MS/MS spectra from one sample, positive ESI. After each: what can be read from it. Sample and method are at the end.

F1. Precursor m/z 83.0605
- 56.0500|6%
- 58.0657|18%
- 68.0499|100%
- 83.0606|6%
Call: Ion formula C4H7N2+; adduct and structure open. It comes off at 9.3 min.

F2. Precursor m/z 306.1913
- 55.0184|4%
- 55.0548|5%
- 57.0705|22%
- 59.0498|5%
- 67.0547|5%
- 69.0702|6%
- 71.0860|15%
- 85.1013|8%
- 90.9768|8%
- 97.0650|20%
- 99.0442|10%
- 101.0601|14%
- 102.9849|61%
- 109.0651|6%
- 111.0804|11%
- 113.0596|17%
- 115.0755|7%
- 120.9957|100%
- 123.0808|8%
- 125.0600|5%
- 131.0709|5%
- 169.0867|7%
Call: Best ion formula, uncertain: C14H28NO6+. The call may need more than this one scan. Much of the strong signal is not assigned to this ion. It comes off at 7.5 min.

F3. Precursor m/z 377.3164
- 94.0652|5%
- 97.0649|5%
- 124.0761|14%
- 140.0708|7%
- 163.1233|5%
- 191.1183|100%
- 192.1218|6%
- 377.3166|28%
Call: Best ion formula, uncertain: C23H41N2O2+. Confidence 0.64. It comes off at 5.6 min.
Peak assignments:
- 94.0652 C6H8N+
- 97.0649 C6H9O+
- 124.0761 C7H10NO+
- 140.0708 C7H10NO2+
- 163.1233 C10H15N2+
- 191.1183 C11H15N2O+
- 377.3166 C23H41N2O2+ precursor

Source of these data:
Species: Homo sapiens
Mass spectrometer: Q Exactive
Sample: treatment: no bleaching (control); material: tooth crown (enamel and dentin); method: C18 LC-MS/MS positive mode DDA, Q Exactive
Dataset: phase 3 300 human teeth samples
Tags: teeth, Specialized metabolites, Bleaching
